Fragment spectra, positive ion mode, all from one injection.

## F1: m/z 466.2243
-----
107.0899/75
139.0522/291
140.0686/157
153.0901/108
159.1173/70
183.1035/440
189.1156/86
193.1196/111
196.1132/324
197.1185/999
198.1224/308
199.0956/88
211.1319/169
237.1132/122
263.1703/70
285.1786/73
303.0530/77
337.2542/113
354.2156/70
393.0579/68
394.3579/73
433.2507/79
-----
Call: Fragments with one fitting formula: 159.1173 C12H15+. RT = 4.5 min

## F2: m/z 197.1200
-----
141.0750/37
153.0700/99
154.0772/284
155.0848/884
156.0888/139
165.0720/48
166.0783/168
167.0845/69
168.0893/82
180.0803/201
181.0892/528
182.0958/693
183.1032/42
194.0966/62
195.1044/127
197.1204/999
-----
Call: Mass differences fit CH5N to 166.0783. Fragments with one fitting formula: 155.0848 C12H11+. RT = 4.8 min

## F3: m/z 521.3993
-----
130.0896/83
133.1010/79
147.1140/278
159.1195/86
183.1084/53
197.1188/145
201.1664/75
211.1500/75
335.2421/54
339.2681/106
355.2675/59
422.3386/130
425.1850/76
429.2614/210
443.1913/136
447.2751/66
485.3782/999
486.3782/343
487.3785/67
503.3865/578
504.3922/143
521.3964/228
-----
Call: Mass differences fit H2O to 503.3865, 2 H2O to 485.3782. Fragments with one fitting formula: 133.1010 C10H13+. RT = 4.9 min

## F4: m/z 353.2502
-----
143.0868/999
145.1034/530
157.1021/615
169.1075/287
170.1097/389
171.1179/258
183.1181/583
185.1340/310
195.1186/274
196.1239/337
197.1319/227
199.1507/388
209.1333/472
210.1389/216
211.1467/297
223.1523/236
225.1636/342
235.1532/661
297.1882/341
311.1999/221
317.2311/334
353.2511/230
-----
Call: Mass differences fit C4H8 to 297.1882. RT = 4.9 min

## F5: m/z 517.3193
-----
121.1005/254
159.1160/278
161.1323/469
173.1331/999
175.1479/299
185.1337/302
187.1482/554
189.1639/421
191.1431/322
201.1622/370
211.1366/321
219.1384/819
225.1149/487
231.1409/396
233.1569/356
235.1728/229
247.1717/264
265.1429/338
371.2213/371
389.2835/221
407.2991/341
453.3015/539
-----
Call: Tentative composition C30H45O7+. RT = 5.1 min.
Peak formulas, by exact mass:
- 121.1005 = C9H13+
- 159.1160 = C12H15+
- 161.1323 = C12H17+
- 173.1331 = C13H17+
- 175.1479 = C13H19+
- 187.1482 = C14H19+
- 189.1639 = C14H21+
- 191.1431 = C13H19O+
- 219.1384 = C14H19O2+
- 265.1429 = C15H21O4+
- 371.2213 = C23H31O4+
- 389.2835 = C28H37O+
- 453.3015 = C29H41O4+

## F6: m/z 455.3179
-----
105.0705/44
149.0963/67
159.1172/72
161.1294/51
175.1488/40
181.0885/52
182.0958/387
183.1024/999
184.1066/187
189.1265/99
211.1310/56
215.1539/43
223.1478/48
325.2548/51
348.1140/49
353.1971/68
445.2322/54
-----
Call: Fragments with one fitting formula: 159.1172 C12H15+, 149.0963 C10H13O+. RT = 5.2 min

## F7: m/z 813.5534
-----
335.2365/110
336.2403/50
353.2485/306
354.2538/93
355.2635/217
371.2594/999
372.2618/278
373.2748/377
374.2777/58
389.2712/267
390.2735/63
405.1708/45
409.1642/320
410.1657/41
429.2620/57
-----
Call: Tentative composition C48H77O10+. RT = 5.2 min.
Peak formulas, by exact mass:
- 335.2365 = C24H31O+
- 353.2485 = C24H33O2+
- 355.2635 = C24H35O2+
- 371.2594 = C24H35O3+
- 373.2748 = C24H37O3+
- 405.1708 = C25H25O5+
- 409.1642 = C24H25O6+
- 429.2620 = C26H37O5+
Candidates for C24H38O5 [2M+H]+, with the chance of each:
- CC(CCC(=O)O)C1CCC2C3C(O)C(=O)C4CC(O)CCC4(C)C3CCC12C 0.18
- other 0.82

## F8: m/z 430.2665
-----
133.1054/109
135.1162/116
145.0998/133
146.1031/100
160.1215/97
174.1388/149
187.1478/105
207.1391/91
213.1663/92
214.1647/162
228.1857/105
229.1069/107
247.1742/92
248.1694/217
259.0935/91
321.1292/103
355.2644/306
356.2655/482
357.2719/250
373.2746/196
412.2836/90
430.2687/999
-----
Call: Mass differences fit C2H2O3 to 356.2655. Fragments with one fitting formula: 135.1162 C10H15+. RT = 5.2 min

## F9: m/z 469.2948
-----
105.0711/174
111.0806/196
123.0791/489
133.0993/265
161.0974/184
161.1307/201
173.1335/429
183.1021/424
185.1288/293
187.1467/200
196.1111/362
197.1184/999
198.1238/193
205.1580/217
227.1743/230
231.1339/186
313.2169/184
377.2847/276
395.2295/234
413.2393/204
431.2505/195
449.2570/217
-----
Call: Ion formula C29H41O5+; adduct and structure open. This scan alone may not settle the call. RT = 5.6 min

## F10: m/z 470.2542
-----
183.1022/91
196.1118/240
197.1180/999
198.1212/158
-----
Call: Tentative composition C30H33N2O3+. What was isolated is the M+1 isotope of that ion. RT = 5.7 min

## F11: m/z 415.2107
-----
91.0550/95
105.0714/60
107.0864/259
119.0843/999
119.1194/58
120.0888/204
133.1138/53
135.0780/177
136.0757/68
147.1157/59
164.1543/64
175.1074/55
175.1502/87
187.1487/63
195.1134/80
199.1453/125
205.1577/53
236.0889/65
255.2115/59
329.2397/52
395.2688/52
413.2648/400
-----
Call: Ion formula C24H31O6+; adduct and structure open. RT = 5.8 min

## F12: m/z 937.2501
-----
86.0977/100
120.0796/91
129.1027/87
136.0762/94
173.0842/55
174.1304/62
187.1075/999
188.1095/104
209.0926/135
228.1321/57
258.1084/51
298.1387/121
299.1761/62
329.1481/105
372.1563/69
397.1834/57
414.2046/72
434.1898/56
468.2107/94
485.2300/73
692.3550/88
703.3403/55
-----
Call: Fragments with one fitting formula: 136.0762 C8H10NO+, 129.1027 C6H13N2O+. RT = 5.9 min

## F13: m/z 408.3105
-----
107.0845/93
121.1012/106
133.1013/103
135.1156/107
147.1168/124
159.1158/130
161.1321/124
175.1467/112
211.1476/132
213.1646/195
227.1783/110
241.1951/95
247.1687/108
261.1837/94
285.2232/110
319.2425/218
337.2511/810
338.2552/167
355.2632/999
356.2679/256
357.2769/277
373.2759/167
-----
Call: Tentatively 7alpha-hydroxy-3-oxo-5beta-cholan-24-oate, CC(CCC(=O)O)C1CCC2C3C(O)CC4CC(=O)CCC4(C)C3CCC12C or a related isomer (C24H38O4, [M+NH4]+). RT = 6.0 min.
Peak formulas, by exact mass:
- 107.0845 = C8H11+
- 121.1012 = C9H13+
- 133.1013 = C10H13+
- 147.1168 = C11H15+
- 159.1158 = C12H15+
- 161.1321 = C12H17+
- 211.1476 = C16H19+
- 213.1646 = C16H21+
- 247.1687 = C16H23O2+
- 261.1837 = C17H25O2+
- 319.2425 = C24H31+
- 337.2511 = C24H33O+
- 355.2632 = C24H35O2+
Candidates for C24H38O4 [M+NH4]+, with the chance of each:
- 7alpha-hydroxy-3-oxo-5beta-cholan-24-oate, CC(CCC(=O)O)C1CCC2C3C(O)CC4CC(=O)CCC4(C)C3CCC12C 0.40
- 12alpha-hydroxy-3-oxo-5beta-cholan-24-oate, CC(CCC(=O)O)C1CCC2C3CCC4CC(=O)CCC4(C)C3CC(O)C12C 0.24
- 3beta-Hydroxy-11-oxo-5beta-cholan-24-oic Acid, CC(CCC(=O)O)C1CCC2C3CCC4CC(O)CCC4(C)C3C(=O)CC12C 0.06
- CC(CCC(=O)O)C1CCC2C3CC(=O)C4CC(O)CCC4(C)C3CCC12C 0.05
- other 0.25

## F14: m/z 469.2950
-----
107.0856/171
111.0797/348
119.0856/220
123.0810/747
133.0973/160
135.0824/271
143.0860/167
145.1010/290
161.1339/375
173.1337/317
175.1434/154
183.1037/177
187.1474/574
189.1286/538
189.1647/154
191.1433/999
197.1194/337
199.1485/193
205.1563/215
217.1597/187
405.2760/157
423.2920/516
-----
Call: Ion formula C29H41O5+; adduct and structure open. RT = 6.1 min

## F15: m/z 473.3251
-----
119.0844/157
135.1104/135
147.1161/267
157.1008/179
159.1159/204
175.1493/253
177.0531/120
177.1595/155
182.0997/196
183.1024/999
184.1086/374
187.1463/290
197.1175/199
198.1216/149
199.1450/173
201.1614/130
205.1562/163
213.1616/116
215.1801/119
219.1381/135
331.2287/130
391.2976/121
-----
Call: Ion formula C29H45O5+; adduct and structure open. This scan alone may not settle the call. RT = 6.1 min

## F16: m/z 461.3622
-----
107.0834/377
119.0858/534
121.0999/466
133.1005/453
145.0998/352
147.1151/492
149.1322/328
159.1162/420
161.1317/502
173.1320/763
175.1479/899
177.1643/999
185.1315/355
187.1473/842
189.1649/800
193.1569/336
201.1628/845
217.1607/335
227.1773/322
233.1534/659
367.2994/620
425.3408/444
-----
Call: Mass differences fit 2 H2O to 425.3408. Candidate ion formulas, none certain: C29H49O4+ 0.75. If C29H49O4+: assigned ions: 425.3408 C29H45O2+, 367.2994 C26H39O+, 233.1534 C15H21O2+, 201.1628 C15H21+, 187.1473 C14H19+, 185.1315 C14H17+, 177.1643 C13H21+, 175.1479 C13H19+, 173.1320 C13H17+, 161.1317 C12H17+, 159.1162 C12H15+, 149.1322 C11H17+, 133.1005 C10H13+, 119.0858 C9H11+. RT = 6.1 min

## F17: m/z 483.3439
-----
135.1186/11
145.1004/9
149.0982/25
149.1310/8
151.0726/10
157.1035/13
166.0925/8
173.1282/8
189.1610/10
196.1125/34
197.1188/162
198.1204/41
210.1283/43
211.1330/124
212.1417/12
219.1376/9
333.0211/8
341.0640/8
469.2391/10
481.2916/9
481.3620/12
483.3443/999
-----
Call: Tentative composition C29H48NaO4+. This scan alone may not settle the call. RT = 6.1 min

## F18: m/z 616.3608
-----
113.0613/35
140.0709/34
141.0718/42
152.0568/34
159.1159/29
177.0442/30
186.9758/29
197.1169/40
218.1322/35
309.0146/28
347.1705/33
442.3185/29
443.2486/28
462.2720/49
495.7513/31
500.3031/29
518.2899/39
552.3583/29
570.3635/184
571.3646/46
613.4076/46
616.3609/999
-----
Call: Fragments with one fitting formula: 159.1159 C12H15+, 140.0709 C7H10NO2+. RT = 6.2 min

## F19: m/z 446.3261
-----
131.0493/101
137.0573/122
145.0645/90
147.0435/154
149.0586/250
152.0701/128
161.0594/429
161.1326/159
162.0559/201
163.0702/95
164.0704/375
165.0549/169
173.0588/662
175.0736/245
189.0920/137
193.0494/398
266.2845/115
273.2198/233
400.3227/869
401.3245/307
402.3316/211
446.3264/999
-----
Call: Ion formula C27H44NO4+; adduct and structure open. RT = 6.6 min.
Peak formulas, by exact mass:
- 131.0493 = C9H7O+
- 145.0645 = C10H9O+
- 147.0435 = C9H7O2+
- 149.0586 = C9H9O2+
- 152.0701 = C8H10NO2+
- 161.0594 = C10H9O2+
- 161.1326 = C12H17+
- 164.0704 = C9H10NO2+
- 165.0549 = C9H9O3+
- 173.0588 = C11H9O2+
- 193.0494 = C10H9O4+
- 266.2845 = C18H36N+
- 273.2198 = C19H29O+
- 446.3264 = C27H44NO4+ (precursor)

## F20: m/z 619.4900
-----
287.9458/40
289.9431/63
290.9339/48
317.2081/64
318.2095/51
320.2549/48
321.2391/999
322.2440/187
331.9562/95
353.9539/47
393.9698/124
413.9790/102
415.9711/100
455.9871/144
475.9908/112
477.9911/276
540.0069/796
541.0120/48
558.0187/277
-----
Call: Ion formula C36H68NaO6+; adduct and structure open. Much of the strong signal is not assigned to this ion. RT = 6.7 min

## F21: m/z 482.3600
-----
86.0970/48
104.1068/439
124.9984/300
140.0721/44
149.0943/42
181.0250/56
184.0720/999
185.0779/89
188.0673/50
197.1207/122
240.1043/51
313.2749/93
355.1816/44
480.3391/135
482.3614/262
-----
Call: Ion formula C24H53NO6P+; adduct and structure open. RT = 6.8 min

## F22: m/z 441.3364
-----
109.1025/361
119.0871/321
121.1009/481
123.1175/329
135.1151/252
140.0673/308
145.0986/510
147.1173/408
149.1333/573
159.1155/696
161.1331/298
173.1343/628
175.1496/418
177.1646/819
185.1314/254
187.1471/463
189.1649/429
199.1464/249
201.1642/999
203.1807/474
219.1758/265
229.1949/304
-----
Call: Ion formula C29H45O3+; adduct and structure open. This scan alone may not settle the call. RT = 6.8 min

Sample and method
Organism or sample type: Mus musculus
Mass spectrometer: impact
This injection: health: healthy; method: C18 RP-UHPLC, Bruker Maxis Impact, positive ESI; material: caecum tissue; extract: methanol-water (1:1)
Title: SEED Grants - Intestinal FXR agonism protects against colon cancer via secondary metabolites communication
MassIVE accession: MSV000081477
